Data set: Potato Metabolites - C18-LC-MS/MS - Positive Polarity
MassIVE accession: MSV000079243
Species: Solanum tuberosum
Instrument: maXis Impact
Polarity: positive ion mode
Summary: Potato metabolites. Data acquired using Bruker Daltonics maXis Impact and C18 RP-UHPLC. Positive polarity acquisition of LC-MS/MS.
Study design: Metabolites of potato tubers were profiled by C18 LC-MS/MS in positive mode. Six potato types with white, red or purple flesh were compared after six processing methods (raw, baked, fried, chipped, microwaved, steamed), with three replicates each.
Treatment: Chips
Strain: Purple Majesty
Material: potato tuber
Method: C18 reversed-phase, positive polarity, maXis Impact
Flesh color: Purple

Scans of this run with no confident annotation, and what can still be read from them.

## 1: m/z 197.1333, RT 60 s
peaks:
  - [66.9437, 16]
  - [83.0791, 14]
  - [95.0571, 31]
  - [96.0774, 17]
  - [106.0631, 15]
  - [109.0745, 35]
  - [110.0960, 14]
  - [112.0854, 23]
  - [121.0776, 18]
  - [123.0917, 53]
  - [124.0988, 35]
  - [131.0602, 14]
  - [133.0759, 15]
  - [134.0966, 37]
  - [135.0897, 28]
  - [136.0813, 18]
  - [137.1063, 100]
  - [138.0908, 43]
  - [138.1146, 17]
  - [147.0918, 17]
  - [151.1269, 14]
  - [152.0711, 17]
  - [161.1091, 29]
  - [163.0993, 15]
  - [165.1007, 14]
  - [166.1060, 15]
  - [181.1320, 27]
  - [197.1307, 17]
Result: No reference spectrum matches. Formula: undetermined. Losses from the precursor: CH2O2 to 151.1269.

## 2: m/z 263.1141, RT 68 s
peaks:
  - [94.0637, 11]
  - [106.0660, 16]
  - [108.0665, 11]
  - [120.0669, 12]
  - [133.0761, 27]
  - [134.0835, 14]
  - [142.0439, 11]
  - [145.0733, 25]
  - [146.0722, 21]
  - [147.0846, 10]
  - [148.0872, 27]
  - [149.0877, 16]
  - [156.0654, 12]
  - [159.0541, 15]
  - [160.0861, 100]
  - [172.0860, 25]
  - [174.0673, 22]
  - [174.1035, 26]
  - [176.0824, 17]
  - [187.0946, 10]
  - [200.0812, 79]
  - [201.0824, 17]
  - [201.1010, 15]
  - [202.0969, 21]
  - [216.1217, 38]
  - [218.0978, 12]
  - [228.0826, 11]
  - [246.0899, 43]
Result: Best ion formula, uncertain: C12H15N4O3+. (p = 0.52).
Peak formulas, by exact mass: 106.0660: C7H8N+; 108.0665: C3H10NO3+; 120.0669: C7H8N2+•; 133.0761: C8H9N2+; 134.0835: C8H10N2+•; 148.0872: C8H10N3+; 156.0654: C7H10NO3+; 159.0541: C9H7N2O+; 160.0861: C9H10N3+; 172.0860: C10H10N3+; 174.1035: C10H12N3+; 176.0824: C9H10N3O+; 200.0812: C11H10N3O+; 202.0969: C11H12N3O+

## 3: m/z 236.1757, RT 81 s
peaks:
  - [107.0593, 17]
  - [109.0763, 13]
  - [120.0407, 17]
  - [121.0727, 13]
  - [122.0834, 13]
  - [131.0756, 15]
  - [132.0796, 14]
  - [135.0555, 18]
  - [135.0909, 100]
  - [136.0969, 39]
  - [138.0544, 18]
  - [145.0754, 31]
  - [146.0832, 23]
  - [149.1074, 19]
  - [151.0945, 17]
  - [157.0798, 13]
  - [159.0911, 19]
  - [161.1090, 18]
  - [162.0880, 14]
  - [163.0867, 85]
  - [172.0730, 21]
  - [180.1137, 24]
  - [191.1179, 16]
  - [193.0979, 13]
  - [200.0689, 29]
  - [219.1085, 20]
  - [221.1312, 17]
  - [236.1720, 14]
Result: C13H22N3O+; most likely C13H21N3O as [M+H]+. No structure assigned.

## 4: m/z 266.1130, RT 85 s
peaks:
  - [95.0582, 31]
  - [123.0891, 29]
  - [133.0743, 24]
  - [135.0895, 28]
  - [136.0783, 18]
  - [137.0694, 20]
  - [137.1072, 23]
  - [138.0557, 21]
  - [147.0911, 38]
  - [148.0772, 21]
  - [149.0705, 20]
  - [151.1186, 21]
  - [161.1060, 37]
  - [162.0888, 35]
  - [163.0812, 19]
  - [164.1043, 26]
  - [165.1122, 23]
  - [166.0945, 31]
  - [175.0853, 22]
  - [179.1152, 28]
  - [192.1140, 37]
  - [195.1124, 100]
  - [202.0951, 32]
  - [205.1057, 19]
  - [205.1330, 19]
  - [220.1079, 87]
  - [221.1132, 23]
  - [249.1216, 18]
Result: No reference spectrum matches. Tentative formulas, best first: C12H16N3O4+ 0.85. Top candidate: [M+H]+ of C12H15N3O4. Assuming C12H16N3O4+: fragments: 220.1079 C11H14N3O2+, 195.1124 C10H15N2O2+, 192.1140 C10H14N3O+, 175.0853 C10H11N2O+, 161.1060 C10H13N2+, 149.0705 C8H9N2O+, 147.0911 C9H11N2+, 138.0557 C7H8NO2+, 137.1072 C8H13N2+. Losses from the precursor: CH2O2 to 220.1079, C5H7NO3 to 137.0694.

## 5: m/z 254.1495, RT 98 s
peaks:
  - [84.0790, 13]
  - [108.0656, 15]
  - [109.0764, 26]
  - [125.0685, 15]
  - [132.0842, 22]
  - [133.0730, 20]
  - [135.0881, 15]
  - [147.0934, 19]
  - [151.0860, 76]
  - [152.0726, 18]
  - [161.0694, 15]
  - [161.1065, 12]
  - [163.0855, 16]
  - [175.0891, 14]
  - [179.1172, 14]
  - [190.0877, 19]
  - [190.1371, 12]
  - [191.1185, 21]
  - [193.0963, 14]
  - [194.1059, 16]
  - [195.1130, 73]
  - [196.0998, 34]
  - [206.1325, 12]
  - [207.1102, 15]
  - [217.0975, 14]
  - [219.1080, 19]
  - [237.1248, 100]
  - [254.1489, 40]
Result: Best ion formula, uncertain: C12H20N3O3+. (p = 0.63).
Peak formulas, by exact mass: 108.0656: C3H10NO3+; 109.0764: C6H9N2+; 151.0860: C8H11N2O+; 161.1065: C10H13N2+; 163.0855: C9H11N2O+; 179.1172: C10H15N2O+; 191.1185: C11H15N2O+; 193.0963: C10H13N2O2+; 194.1059: C10H14N2O2+•; 195.1130: C10H15N2O2+; 237.1248: C12H17N2O3+; 254.1489: precursor

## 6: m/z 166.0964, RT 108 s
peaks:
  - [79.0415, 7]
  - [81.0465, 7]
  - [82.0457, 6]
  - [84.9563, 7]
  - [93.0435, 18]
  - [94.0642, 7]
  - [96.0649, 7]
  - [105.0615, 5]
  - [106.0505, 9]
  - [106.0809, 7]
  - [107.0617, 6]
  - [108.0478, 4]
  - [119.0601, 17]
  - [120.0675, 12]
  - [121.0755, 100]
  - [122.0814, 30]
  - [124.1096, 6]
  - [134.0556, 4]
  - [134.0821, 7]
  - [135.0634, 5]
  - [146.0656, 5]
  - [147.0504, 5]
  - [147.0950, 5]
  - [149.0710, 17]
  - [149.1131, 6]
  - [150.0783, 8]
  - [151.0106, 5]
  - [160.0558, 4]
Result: Best ion formula, uncertain: C8H12N3O+. This scan alone may not settle the call. (p = 0.70).
Peak formulas, by exact mass: 93.0435: C5H5N2+; 94.0642: C6H8N+; 119.0601: C7H7N2+; 120.0675: C7H8N2+•; 121.0755: C7H9N2+; 149.0710: C8H9N2O+

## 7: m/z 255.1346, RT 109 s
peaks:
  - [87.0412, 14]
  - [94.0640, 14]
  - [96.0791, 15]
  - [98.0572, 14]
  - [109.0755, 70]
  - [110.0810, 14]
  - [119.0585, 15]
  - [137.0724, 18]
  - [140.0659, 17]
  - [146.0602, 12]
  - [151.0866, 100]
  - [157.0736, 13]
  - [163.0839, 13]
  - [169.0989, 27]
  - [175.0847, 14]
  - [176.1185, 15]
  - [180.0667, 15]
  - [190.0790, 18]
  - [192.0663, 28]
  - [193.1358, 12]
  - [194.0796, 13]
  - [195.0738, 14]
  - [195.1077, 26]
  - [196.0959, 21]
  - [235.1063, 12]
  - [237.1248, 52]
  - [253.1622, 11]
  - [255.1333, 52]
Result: Best ion formula, uncertain: C12H19N2O4+. (p = 0.58).
Peak formulas, by exact mass: 94.0640: C6H8N+; 109.0755: C6H9N2+; 146.0602: C9H8NO+; 151.0866: C8H11N2O+; 180.0667: C9H10NO3+; 192.0663: C10H10NO3+; 194.0796: C10H12NO3+; 196.0959: C10H14NO3+; 237.1248: C12H17N2O3+; 255.1333: precursor

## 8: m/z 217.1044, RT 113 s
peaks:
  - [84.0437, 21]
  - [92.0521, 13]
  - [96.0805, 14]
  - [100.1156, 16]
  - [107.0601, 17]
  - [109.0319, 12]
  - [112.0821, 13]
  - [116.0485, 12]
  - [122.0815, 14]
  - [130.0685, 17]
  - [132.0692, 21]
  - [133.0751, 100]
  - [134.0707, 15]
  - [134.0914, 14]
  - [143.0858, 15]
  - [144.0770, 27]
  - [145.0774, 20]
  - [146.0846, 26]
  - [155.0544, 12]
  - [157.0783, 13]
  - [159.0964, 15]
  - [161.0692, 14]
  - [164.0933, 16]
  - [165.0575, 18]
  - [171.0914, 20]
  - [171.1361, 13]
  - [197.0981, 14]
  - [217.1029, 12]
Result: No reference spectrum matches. Formula: undetermined. Losses from the precursor: HF to 197.0981. Low-mass fragments fit 143.0858 C11H11+, 107.0601 C6H7N2+, 96.0805 C6H10N+.

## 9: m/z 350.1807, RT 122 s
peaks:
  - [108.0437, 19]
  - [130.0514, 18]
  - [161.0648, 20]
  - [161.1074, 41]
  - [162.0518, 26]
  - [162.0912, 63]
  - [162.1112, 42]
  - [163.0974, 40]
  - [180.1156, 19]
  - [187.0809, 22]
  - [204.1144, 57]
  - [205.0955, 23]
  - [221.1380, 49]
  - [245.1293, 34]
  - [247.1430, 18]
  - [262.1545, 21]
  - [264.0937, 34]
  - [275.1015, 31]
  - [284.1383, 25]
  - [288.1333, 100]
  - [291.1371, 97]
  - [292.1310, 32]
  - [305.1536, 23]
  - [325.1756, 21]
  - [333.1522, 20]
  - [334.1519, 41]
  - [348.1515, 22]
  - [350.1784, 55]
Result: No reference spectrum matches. Formula: undetermined. Losses from the precursor: NH3 to 333.1522, C5H7NO3 to 221.1380.

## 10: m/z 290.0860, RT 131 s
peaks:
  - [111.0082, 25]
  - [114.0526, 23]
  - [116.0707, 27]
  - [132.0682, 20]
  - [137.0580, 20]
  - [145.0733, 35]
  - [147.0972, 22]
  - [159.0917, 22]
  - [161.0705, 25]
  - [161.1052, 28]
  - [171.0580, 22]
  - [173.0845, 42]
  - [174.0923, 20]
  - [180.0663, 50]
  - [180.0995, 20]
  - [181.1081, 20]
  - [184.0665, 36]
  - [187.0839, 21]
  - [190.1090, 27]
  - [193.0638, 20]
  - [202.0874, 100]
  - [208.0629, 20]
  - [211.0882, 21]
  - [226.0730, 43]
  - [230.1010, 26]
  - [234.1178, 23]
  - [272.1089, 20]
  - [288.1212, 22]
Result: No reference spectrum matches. Formula: undetermined. Losses from the precursor: C6H8O6 to 114.0526. Low-mass fragments fit 116.0707 C5H10NO2+, 111.0082 C5H3O3+.

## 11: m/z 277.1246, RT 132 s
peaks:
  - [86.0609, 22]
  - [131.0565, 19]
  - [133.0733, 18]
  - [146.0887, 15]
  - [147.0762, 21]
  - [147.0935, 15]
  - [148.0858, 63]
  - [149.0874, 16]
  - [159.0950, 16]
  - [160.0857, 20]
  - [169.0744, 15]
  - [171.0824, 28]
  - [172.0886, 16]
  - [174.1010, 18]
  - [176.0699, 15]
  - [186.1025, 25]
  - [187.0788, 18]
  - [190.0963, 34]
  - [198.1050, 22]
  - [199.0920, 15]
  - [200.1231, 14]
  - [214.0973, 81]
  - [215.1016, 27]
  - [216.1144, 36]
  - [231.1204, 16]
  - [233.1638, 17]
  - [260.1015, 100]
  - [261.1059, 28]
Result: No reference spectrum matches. Formula: undetermined. Losses from the precursor: CH2O2 to 231.1204. Low-mass fragments fit 86.0609 C4H8NO+.

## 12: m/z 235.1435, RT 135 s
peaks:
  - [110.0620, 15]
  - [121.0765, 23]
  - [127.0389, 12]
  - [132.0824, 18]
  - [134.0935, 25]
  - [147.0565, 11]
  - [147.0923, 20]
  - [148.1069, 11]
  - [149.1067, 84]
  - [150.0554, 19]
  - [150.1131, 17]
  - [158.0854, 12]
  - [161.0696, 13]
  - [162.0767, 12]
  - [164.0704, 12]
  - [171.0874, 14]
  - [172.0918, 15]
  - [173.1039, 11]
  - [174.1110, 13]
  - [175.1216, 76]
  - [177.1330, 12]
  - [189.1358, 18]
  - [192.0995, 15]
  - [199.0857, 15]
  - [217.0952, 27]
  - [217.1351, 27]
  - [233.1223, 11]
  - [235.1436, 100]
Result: C13H19N2O2+; most likely C13H18N2O2 as [M+H]+. No structure assigned.

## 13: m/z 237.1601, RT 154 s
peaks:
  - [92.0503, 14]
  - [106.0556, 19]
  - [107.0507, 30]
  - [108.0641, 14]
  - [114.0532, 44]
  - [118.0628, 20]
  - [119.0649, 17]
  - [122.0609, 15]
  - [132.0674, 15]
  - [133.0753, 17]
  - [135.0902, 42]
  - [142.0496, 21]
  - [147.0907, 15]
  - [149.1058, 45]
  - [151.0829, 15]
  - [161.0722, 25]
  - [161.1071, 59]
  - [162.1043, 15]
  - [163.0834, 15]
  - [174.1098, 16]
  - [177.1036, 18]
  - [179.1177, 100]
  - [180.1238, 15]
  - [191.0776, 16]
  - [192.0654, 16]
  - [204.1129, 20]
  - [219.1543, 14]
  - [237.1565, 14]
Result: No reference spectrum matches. Formula: undetermined. Low-mass fragments fit 161.1071 C10H13N2+, 122.0609 C7H8NO+, 92.0503 C6H6N+.

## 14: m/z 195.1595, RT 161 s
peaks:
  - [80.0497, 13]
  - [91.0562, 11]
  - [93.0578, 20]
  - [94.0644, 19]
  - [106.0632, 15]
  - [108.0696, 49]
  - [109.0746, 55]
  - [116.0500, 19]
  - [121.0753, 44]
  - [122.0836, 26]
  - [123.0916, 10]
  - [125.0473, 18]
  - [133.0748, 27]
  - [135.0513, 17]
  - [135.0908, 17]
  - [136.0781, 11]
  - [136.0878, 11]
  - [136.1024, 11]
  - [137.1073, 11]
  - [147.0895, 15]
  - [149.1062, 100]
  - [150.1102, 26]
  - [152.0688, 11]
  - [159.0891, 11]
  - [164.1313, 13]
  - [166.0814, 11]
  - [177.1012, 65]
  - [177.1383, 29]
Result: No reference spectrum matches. Formula: undetermined. Low-mass fragments fit 137.1073 C8H13N2+, 123.0916 C7H11N2+, 80.0497 C5H6N+.

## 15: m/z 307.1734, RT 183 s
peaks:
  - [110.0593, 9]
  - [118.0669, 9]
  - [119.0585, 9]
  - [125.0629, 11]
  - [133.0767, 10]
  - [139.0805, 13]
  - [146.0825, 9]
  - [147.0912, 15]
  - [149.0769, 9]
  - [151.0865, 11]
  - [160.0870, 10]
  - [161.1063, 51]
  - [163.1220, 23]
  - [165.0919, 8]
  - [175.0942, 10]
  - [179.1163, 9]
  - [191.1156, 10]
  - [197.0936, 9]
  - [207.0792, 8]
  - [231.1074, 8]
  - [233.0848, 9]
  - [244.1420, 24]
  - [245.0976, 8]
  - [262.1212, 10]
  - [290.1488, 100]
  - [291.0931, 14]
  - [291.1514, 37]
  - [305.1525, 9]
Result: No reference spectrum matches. Formula: undetermined.
